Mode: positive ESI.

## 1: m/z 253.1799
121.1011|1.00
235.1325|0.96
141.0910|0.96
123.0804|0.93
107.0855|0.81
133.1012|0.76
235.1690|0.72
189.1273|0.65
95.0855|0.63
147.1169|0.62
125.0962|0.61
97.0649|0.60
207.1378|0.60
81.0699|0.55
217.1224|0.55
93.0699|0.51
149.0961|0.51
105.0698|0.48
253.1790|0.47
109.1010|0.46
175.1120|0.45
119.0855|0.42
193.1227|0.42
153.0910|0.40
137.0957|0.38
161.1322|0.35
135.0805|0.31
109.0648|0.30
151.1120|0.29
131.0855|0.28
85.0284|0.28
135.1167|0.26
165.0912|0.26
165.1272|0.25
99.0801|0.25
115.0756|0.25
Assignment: C15H25O3+; most likely C15H24O3 as [M+H]+. No structure assigned. Eluted at 6.5 min.
Peaks: 253.1790 C15H25O3+ precursor; 235.1690 C15H23O2+ (H2O lost); 207.1378 C13H19O2+ (C2H6O lost); 193.1227 C12H17O2+ (C3H8O lost); 189.1273 C13H17O+ (C2H8O2 lost); 175.1120 C12H15O+ (C3H10O2 lost); 165.1272 C11H17O+ (C4H8O2 lost); 165.0912 C10H13O2+ (C5H12O lost); 161.1322 C12H17+ (C3H8O3 lost); 153.0910 C9H13O2+; 151.1120 C10H15O+; 149.0961 C10H13O+; 147.1169 C11H15+; 141.0910 C8H13O2+; 137.0957 C9H13O+; 135.1167 C10H15+; 135.0805 C9H11O+; 131.0855 C10H11+; 125.0962 C8H13O+; 123.0804 C8H11O+; 119.0855 C9H11+; 115.0756 C6H11O2+; 109.1010 C8H13+; 109.0648 C7H9O+; 107.0855 C8H11+; 105.0698 C8H9+; 99.0801 C6H11O+; 97.0649 C6H9O+; 95.0855 C7H11+; 93.0699 C7H9+; 85.0284 C4H5O2+; 81.0699 C6H9+

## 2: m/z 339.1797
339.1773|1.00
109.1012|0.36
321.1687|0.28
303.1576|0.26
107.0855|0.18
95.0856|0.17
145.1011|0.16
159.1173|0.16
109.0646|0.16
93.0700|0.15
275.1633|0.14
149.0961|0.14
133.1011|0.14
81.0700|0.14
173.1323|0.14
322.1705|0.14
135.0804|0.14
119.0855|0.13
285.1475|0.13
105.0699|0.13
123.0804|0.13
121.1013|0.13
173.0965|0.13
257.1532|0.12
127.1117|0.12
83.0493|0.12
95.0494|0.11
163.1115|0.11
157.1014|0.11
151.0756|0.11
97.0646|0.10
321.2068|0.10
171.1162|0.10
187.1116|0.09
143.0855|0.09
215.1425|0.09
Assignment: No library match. No confident formula. Precursor loses H2O to 321.1687, 2 H2O to 303.1576, 3 H2O to 285.1475, CH2O2 + H2O to 275.1633. Fragments with one fitting formula: 173.1323 C13H17+, 171.1162 C13H15+, 163.1115 C11H15O+, 157.1014 C12H13+, 151.0756 C9H11O2+, 149.0961 C10H13O+, 143.0855 C11H11+, 135.0804 C9H11O+, 127.1117 C8H15O+, 123.0804 C8H11O+, 119.0855 C9H11+, 109.1012 C8H13+, 109.0646 C7H9O+, 107.0855 C8H11+, 105.0699 C8H9+, 97.0646 C6H9O+, 95.0856 C7H11+, 95.0494 C6H7O+, 93.0700 C7H9+, 83.0493 C5H7O+, 81.0700 C6H9+. Eluted at 5.8 min.

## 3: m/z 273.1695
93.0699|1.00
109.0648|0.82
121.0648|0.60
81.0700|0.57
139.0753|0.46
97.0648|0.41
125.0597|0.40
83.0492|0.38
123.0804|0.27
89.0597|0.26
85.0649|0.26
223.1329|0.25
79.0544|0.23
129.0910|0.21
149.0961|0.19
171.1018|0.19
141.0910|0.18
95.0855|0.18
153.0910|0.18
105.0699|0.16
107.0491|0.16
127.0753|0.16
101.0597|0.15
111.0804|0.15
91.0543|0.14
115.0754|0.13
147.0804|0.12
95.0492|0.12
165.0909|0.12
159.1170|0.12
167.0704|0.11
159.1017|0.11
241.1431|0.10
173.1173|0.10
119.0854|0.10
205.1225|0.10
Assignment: C14H25O5+; most likely C14H24O5 as [M+H]+. No structure assigned. Eluted at 5.9 min.
Peaks: 241.1431 C13H21O4+ (CH4O lost); 223.1329 C13H19O3+ (CH6O2 lost); 205.1225 C13H17O2+ (CH8O3 lost); 173.1173 C9H17O3+; 171.1018 C9H15O3+; 159.1017 C8H15O3+; 153.0910 C9H13O2+; 149.0961 C10H13O+; 147.0804 C10H11O+; 141.0910 C8H13O2+; 139.0753 C8H11O2+; 129.0910 C7H13O2+; 127.0753 C7H11O2+; 125.0597 C7H9O2+; 123.0804 C8H11O+; 121.0648 C8H9O+; 119.0854 C9H11+; 115.0754 C6H11O2+; 111.0804 C7H11O+; 109.0648 C7H9O+; 107.0491 C7H7O+; 105.0699 C8H9+; 101.0597 C5H9O2+; 97.0648 C6H9O+; 95.0855 C7H11+; 95.0492 C6H7O+; 93.0699 C7H9+; 91.0543 C7H7+; 89.0597 C4H9O2+; 85.0649 C5H9O+; 83.0492 C5H7O+; 81.0700 C6H9+; 79.0544 C6H7+

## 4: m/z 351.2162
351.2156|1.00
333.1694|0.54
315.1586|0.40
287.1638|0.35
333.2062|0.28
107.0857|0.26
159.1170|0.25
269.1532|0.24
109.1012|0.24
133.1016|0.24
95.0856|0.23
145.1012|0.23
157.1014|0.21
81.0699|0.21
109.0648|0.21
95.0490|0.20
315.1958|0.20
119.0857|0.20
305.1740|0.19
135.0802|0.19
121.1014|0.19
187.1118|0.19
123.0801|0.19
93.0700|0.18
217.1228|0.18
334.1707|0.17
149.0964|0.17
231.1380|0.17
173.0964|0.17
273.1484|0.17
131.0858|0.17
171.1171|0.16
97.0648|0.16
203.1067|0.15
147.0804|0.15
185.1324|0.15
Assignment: Composition C20H31O5+; not identified further. Eluted at 6.1 min.
Peaks: 351.2156 C20H31O5+ precursor; 333.2062 C20H29O4+ (H2O lost); 315.1958 C20H27O3+ (2 H2O lost); 305.1740 C18H25O4+ (C2H6O lost); 287.1638 C18H23O3+ (C2H8O2 lost); 273.1484 C17H21O3+ (C3H10O2 lost); 269.1532 C18H21O2+ (C2H10O3 lost); 231.1380 C15H19O2+; 217.1228 C14H17O2+; 203.1067 C13H15O2+; 187.1118 C13H15O+; 185.1324 C14H17+; 173.0964 C12H13O+; 171.1171 C13H15+; 157.1014 C12H13+; 149.0964 C10H13O+; 147.0804 C10H11O+; 135.0802 C9H11O+; 131.0858 C10H11+; 123.0801 C8H11O+; 119.0857 C9H11+; 109.1012 C8H13+; 109.0648 C7H9O+; 107.0857 C8H11+; 97.0648 C6H9O+; 95.0856 C7H11+; 95.0490 C6H7O+; 93.0700 C7H9+; 81.0699 C6H9+

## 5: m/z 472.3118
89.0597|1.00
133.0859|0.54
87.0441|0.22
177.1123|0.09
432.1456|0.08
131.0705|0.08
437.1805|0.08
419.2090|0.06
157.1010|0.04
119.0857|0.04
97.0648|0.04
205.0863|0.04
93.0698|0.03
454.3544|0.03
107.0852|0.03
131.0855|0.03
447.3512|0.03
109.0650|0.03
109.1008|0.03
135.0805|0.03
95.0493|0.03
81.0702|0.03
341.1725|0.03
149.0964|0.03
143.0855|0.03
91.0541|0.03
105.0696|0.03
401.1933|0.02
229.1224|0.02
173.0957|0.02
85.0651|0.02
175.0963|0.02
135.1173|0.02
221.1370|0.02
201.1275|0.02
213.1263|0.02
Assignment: C21H46NO10+; most likely C21H42O10 as [M+NH4]+. No structure assigned. Eluted at 6.1 min.
Structure candidates for C21H42O10 [M+NH4]+, most likely first: C=C(C)OCCOCCOCCOCCOCCOCCOCCOCCOCCO (in silico) (8%); CC1(C)OCCOCCOCCOCCOCCOCCOCCOCCOCCO1 (in silico) (4%); something else (88%)
Peaks: 177.1123 C8H17O4+; 157.1010 C12H13+; 131.0705 C6H11O3+; 89.0597 C4H9O2+; 87.0441 C4H7O2+

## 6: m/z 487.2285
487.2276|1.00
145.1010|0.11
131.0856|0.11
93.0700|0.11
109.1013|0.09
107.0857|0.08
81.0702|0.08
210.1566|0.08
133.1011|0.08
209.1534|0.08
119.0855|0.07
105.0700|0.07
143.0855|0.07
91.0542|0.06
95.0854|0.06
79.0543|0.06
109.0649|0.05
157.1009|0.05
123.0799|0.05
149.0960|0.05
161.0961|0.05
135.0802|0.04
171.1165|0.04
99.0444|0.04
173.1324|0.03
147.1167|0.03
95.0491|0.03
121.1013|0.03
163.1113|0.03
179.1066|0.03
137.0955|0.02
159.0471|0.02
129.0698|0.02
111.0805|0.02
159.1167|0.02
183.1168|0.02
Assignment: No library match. No confident formula. Fragments with one fitting formula: 173.1324 C13H17+, 171.1165 C13H15+, 157.1009 C12H13+, 149.0960 C10H13O+, 147.1167 C11H15+, 143.0855 C11H11+, 135.0802 C9H11O+, 131.0856 C10H11+, 129.0698 C10H9+, 119.0855 C9H11+, 111.0805 C7H11O+, 109.1013 C8H13+, 109.0649 C7H9O+, 107.0857 C8H11+, 105.0700 C8H9+, 99.0444 C5H7O2+, 95.0854 C7H11+, 95.0491 C6H7O+, 93.0700 C7H9+, 91.0542 C7H7+, 81.0702 C6H9+, 79.0543 C6H7+. Often a marker: 91.0542 (benzyl or tropylium); isomers are possible. Eluted at 6.5 min.

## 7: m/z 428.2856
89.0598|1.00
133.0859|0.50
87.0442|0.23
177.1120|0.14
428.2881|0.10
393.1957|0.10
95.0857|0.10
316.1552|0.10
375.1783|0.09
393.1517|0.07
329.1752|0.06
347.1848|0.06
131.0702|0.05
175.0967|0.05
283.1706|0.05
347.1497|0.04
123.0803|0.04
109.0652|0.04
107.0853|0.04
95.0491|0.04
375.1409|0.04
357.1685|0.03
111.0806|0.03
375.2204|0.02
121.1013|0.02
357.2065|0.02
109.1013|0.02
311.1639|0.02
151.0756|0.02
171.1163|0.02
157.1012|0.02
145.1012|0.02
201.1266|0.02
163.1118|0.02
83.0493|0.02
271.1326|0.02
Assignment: Best ion formula, uncertain: C19H42NO9+. Eluted at 6.0 min.
Structure candidates for C19H38O9 [M+NH4]+, most likely first: C=CCOCCOCCOCCOCCOCCOCCOCCOCCO (22%); something else (78%)
Peaks: 428.2881 C19H42NO9+ precursor; 177.1120 C8H17O4+; 175.0967 C8H15O4+; 131.0702 C6H11O3+; 123.0803 C8H11O+; 109.0652 C7H9O+; 107.0853 C8H11+; 95.0857 C7H11+; 95.0491 C6H7O+; 89.0598 C4H9O2+; 87.0442 C4H7O2+

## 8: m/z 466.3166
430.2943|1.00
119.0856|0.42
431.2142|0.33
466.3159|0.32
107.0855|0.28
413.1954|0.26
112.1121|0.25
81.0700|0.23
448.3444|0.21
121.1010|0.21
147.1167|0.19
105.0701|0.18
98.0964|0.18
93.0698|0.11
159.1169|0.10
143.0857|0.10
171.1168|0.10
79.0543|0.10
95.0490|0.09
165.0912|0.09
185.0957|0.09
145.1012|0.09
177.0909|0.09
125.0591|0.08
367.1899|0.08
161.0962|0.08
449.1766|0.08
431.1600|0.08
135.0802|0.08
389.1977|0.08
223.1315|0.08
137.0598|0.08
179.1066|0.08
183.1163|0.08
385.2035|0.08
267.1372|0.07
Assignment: C26H44NO6+; most likely C26H43NO6 as [M+H]+. No structure assigned. Eluted at 6.2 min.
Structure candidates for C26H43NO6 [M+H]+, most likely first: CC(CCC(=O)NCC(=O)O)C1CCC2C3(O)CCC4CC(O)CCC4(C)C3CC(O)C12C (20%); CC(CCC(=O)NCC(=O)O)C1CCC2C3CC(O)C4CC(O)CCC4(C)C3CC(O)C12C (6%); CC12CCC3C(CCC4CCC(O)C(O)C43C)C1CCC2C(CO)CCC(=O)NCC(=O)O (3%); CC(CCC(=O)NCC(=O)O)C1CCC2C3CC(O)C4(O)CC(O)CCC4(C)C3CCC12C (3%); something else (68%)
Peaks: 466.3159 C26H44NO6+ precursor; 430.2943 C26H40NO4+ (2 H2O lost); 185.0957 C13H13O+; 183.1163 C14H15+; 179.1066 C11H15O2+; 177.0909 C11H13O2+; 171.1168 C13H15+; 165.0912 C10H13O2+; 161.0962 C11H13O+; 147.1167 C11H15+; 143.0857 C11H11+; 137.0598 C8H9O2+; 135.0802 C9H11O+; 125.0591 C7H9O2+; 119.0856 C9H11+; 112.1121 C7H14N+; 107.0855 C8H11+; 105.0701 C8H9+; 98.0964 C6H12N+; 95.0490 C6H7O+; 93.0698 C7H9+; 81.0700 C6H9+; 79.0543 C6H7+

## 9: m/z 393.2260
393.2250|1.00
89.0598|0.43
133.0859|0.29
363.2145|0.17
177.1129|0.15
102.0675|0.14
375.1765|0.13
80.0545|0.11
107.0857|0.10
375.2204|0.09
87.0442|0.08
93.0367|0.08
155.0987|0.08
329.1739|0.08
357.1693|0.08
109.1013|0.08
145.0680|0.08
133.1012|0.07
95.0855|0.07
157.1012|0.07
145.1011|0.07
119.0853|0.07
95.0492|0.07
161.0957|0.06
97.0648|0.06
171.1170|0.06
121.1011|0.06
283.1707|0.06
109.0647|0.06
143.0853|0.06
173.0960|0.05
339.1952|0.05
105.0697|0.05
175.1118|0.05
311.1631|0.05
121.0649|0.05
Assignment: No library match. No confident formula. Precursor loses CH2O to 363.2145, 3 H2O to 339.1952. Fragments with one fitting formula: 171.1170 C13H15+, 157.1012 C12H13+, 143.0853 C11H11+, 121.0649 C8H9O+, 119.0853 C9H11+, 109.1013 C8H13+, 109.0647 C7H9O+, 107.0857 C8H11+, 105.0697 C8H9+, 97.0648 C6H9O+, 95.0855 C7H11+, 95.0492 C6H7O+, 89.0598 C4H9O2+, 87.0442 C4H7O2+. Often a marker: 89.0598 (polyethylene glycol unit); isomers are possible. Eluted at 6.5 min.

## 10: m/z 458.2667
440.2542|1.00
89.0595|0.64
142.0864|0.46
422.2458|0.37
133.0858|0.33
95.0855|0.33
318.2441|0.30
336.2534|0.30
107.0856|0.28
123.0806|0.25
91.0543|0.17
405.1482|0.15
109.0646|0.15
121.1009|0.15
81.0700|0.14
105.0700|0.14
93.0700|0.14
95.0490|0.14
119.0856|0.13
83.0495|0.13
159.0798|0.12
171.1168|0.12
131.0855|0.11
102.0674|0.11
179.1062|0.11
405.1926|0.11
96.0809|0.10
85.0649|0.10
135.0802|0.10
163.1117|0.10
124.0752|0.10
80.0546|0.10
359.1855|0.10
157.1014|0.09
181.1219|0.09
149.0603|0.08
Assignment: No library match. Candidate ion formulas, none certain: C23H41NO6P+ (score 0.85, explains 96%); C25H36N3O5+ (score 0.11, explains 90%). If right, neutral C23H40NO6P, [M+H]+. Under C23H41NO6P+: assigned ions: 440.2542 C23H39NO5P+, 422.2458 C23H37NO4P+, 336.2534 C20H34NO3+, 318.2441 C20H32NO2+, 181.1219 C11H17O2+, 179.1062 C11H15O2+, 171.1168 C13H15+, 163.1117 C11H15O+, 159.0798 C11H11O+, 157.1014 C12H13+, 149.0603 C9H9O2+, 142.0864 C7H12NO2+, 135.0802 C9H11O+, 131.0855 C10H11+, 124.0752 C7H10NO+, 123.0806 C8H11O+, 119.0856 C9H11+, 109.0646 C7H9O+, 107.0856 C8H11+, 105.0700 C8H9+, 96.0809 C6H10N+, 95.0855 C7H11+, 95.0490 C6H7O+, 93.0700 C7H9+, 91.0543 C7H7+, 85.0649 C5H9O+, 83.0495 C5H7O+, 81.0700 C6H9+. Precursor loses 2 H2O to 422.2458. Eluted at 6.1 min.

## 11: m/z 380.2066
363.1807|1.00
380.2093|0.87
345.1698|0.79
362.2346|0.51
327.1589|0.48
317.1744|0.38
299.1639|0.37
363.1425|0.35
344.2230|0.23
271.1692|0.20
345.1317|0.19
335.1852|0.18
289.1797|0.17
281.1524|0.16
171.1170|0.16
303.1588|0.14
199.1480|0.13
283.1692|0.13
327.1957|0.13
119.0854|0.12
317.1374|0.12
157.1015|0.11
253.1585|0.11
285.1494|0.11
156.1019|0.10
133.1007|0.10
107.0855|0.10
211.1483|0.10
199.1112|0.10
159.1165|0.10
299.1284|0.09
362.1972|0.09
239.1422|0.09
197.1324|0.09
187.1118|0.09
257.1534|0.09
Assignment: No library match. No confident formula. Precursor loses NH3 to 363.1807, H2O + NH3 to 345.1698, CH3NO to 335.1852. Fragments with one fitting formula: 171.1170 C13H15+, 157.1015 C12H13+, 156.1019 C8H14NO2+, 119.0854 C9H11+, 107.0855 C8H11+. Eluted at 6.3 min.

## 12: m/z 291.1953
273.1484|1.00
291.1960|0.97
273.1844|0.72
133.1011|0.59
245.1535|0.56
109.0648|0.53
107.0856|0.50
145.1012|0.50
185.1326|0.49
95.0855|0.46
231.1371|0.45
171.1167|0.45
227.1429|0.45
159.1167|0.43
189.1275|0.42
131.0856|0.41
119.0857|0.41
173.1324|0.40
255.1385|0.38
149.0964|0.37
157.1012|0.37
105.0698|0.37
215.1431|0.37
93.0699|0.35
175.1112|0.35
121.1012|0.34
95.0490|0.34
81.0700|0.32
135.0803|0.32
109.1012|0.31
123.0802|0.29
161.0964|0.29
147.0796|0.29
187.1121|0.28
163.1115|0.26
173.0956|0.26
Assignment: Composition C18H27O3+; not identified further. Eluted at 6.4 min.
Peaks: 291.1960 C18H27O3+ precursor; 273.1844 C18H25O2+ (H2O lost); 245.1535 C16H21O2+ (C2H6O lost); 231.1371 C15H19O2+ (C3H8O lost); 227.1429 C16H19O+ (C2H8O2 lost); 215.1431 C15H19O+ (C3H8O2 lost); 189.1275 C13H17O+; 187.1121 C13H15O+; 185.1326 C14H17+; 175.1112 C12H15O+; 173.1324 C13H17+; 173.0956 C12H13O+; 171.1167 C13H15+; 163.1115 C11H15O+; 161.0964 C11H13O+; 157.1012 C12H13+; 149.0964 C10H13O+; 147.0796 C10H11O+; 135.0803 C9H11O+; 131.0856 C10H11+; 123.0802 C8H11O+; 119.0857 C9H11+; 109.1012 C8H13+; 109.0648 C7H9O+; 107.0856 C8H11+; 105.0698 C8H9+; 95.0855 C7H11+; 95.0490 C6H7O+; 93.0699 C7H9+; 81.0700 C6H9+

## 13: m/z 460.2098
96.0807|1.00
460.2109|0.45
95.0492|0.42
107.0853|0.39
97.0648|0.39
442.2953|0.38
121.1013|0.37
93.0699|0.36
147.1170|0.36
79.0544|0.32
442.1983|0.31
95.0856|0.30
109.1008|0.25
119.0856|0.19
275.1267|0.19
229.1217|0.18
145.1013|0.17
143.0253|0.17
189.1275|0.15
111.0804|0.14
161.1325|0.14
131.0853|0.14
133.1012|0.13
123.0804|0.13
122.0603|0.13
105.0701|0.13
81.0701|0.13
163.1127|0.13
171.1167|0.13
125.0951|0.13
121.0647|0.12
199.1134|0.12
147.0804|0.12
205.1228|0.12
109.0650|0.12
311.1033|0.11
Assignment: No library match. Candidate ion formulas, none certain: C21H35NO8P+ (score 0.88, explains 94%). If right, neutral C21H34NO8P, [M+H]+. Under C21H35NO8P+: main product ions: 442.1983 C21H33NO7P+, 311.1033 C15H20O5P+, 275.1267 C16H19O4+, 229.1217 C15H17O2+, 205.1228 C13H17O2+, 189.1275 C13H17O+, 171.1167 C13H15+, 163.1127 C11H15O+, 161.1325 C12H17+, 147.1170 C11H15+, 147.0804 C10H11O+, 131.0853 C10H11+, 125.0951 C8H13O+, 123.0804 C8H11O+, 122.0603 C7H8NO+, 121.0647 C8H9O+, 119.0856 C9H11+, 111.0804 C7H11O+, 109.1008 C8H13+, 109.0650 C7H9O+, 107.0853 C8H11+, 105.0701 C8H9+, 97.0648 C6H9O+, 96.0807 C6H10N+, 95.0856 C7H11+, 95.0492 C6H7O+, 93.0699 C7H9+, 81.0701 C6H9+, 79.0544 C6H7+. Precursor loses H2O to 442.1983. Eluted at 6.4 min.

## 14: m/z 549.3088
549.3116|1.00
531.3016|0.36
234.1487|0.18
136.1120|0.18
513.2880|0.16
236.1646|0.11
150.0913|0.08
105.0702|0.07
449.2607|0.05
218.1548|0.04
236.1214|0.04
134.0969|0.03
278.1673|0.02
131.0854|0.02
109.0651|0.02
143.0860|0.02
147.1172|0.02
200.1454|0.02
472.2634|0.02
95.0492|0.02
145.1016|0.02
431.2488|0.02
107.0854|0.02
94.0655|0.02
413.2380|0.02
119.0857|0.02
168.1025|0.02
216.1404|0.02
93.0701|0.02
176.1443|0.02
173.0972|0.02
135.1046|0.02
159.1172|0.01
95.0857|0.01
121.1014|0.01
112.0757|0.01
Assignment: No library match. No confident formula. Precursor loses 2 H2O to 513.2880. Fragments with one fitting formula: 168.1025 C9H14NO2+, 150.0913 C9H12NO+, 147.1172 C11H15+, 143.0860 C11H11+, 136.1120 C9H14N+, 134.0969 C9H12N+, 131.0854 C10H11+, 119.0857 C9H11+, 109.0651 C7H9O+, 107.0854 C8H11+, 105.0702 C8H9+, 95.0492 C6H7O+, 94.0655 C6H8N+, 93.0701 C7H9+. Eluted at 6.4 min.

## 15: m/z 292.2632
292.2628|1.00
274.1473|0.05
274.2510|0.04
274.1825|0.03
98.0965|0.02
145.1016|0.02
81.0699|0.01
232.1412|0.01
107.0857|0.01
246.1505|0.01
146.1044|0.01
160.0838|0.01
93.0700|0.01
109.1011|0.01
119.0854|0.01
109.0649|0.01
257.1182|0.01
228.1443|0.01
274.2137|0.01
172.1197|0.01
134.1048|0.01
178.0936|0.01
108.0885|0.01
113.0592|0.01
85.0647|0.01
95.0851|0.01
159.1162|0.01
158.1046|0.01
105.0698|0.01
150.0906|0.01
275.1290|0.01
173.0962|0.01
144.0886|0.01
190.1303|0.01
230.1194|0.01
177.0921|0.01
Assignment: Best ion formula, uncertain: C19H34NO+. Eluted at 6.3 min.

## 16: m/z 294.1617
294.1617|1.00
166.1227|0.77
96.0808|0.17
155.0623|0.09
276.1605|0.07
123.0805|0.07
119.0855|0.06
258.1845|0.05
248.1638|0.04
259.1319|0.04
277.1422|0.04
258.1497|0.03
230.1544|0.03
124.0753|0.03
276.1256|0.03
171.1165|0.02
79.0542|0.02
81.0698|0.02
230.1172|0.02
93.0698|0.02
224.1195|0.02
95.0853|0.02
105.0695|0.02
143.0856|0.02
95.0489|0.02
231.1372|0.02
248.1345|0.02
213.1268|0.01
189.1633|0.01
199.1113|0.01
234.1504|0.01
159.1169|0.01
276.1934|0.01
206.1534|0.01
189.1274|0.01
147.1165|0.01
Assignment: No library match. Candidate ion formulas, none certain: C17H25ClNO+ (score 0.11, explains 72%). Fragments with one fitting formula: 166.1227 C10H16NO+, 123.0805 C8H11O+, 119.0855 C9H11+, 96.0808 C6H10N+. Eluted at 5.9 min.

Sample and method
Source given for the study: environmental samples
MS platform: Q Exactive
Method: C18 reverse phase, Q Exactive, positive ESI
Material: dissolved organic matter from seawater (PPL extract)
Extract: solid phase extraction (PPL), methanol
Title: Lab ETNP 2017 and 2018
Keywords: DOM, marine metabolomes
Accession: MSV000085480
